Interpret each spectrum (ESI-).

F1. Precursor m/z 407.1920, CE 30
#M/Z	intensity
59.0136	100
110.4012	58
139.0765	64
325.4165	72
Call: Tentative composition C18H31O10-. This scan alone may not settle the call. Retention time: 5.5 min.
Peak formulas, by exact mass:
  139.0765 C8H11O2-
  59.0136 C2H3O2-

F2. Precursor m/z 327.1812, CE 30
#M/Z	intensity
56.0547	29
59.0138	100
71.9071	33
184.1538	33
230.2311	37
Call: Tentative composition C17H27O6-. The spectrum may be mixed. Retention time: 5.5 min.

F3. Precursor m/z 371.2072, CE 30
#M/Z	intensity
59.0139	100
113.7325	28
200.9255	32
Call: The ion is C19H31O7-. This scan alone may not settle the call. The spectrum may be mixed. Retention time: 5.5 min.
Peak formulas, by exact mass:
  59.0139 C2H3O2-

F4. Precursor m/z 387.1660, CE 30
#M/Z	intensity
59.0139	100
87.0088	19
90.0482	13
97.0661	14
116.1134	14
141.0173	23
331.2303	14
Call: Tentative composition C18H27O9-. The spectrum may be mixed. Retention time: 5.5 min.
Peak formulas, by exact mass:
  97.0661 C6H9O-
  90.0482 C7H6-•
  87.0088 C3H3O3-
  59.0139 C2H3O2-

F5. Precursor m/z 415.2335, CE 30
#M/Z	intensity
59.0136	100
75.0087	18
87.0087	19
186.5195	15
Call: Tentative composition C21H35O8-. The spectrum may be mixed. Retention time: 5.5 min.
Peak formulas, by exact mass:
  87.0087 C3H3O3-
  75.0087 C2H3O3-
  59.0136 C2H3O2-

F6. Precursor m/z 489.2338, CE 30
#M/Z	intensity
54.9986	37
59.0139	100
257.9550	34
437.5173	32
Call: Tentative composition C23H37O11-. This scan alone may not settle the call. The spectrum may be mixed. Retention time: 5.5 min.

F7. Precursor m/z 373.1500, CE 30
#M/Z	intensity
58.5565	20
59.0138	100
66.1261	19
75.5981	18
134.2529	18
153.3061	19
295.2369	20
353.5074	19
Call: The ion is C17H25O9-. This scan alone may not settle the call. Much of the strong signal is not assigned to this ion. The spectrum may be mixed. Retention time: 5.5 min.

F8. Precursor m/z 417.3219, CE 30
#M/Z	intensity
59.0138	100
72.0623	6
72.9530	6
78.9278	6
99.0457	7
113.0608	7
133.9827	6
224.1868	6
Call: Tentative composition C23H45O6-. The spectrum may be mixed. Retention time: 5.6 min.
Peak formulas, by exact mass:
  113.0608 C6H9O2-
  99.0457 C5H7O2-
  59.0138 C2H3O2-

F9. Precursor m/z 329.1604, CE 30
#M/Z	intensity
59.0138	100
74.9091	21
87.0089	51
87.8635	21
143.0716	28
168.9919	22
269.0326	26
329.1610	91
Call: Tentative composition C16H25O7-. This scan alone may not settle the call. Retention time: 5.6 min.
Peak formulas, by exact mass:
  329.1610 C16H25O7- (precursor)
  143.0716 C7H11O3-
  87.0089 C3H3O3-
  59.0138 C2H3O2-

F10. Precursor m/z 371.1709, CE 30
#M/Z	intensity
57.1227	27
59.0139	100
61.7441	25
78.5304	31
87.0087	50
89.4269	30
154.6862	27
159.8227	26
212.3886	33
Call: Tentative composition C18H27O8-. Much of the strong signal is not assigned to this ion. The spectrum may be mixed. Retention time: 5.6 min.

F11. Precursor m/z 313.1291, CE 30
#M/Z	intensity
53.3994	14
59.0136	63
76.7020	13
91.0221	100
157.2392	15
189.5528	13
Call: The ion is C15H21O7-. This ion alone may not settle the call. Much of the strong signal is not assigned to this ion. The spectrum may be mixed. Retention time: 5.6 min.

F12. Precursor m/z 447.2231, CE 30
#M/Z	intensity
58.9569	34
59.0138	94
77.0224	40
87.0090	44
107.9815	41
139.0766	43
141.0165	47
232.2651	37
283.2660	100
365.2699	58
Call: Tentative composition C21H35O10-. This scan alone may not settle the call. The spectrum may be mixed. Retention time: 5.6 min.

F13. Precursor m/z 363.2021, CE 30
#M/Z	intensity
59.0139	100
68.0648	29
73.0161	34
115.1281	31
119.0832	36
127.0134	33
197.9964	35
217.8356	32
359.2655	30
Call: Tentative composition C17H31O8-. This scan alone may not settle the call. Much of the strong signal is not assigned to this ion. The spectrum may be mixed. Retention time: 5.6 min.

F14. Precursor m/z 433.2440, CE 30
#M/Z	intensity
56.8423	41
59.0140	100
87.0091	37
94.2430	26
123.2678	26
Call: Tentative composition C21H37O9-. This scan alone may not settle the call. The spectrum may be mixed. Retention time: 5.6 min.
Peak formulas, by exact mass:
  87.0091 C3H3O3-
  59.0140 C2H3O2-

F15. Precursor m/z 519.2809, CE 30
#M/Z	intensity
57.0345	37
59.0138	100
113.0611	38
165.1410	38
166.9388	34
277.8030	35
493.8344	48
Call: Tentative composition C25H43O11-. This ion alone may not settle the call. The spectrum may be mixed. Retention time: 5.6 min.
Peak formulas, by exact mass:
  113.0611 C6H9O2-
  59.0138 C2H3O2-
  57.0345 C3H5O-

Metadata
Organism: Caenorhabditis elegans
Mass spectrometer: Thermo Orbitrap ID-X Tribrid
Material: whole worms (day 1 adults)
Time: day 1 adult
Method: negative mode lipidomics, C18
Medium: NGM plates with OP50, 51 mM NaCl
Genotype: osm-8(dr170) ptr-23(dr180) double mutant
Sample metadata: sample source: C.Elegans tissue
Study: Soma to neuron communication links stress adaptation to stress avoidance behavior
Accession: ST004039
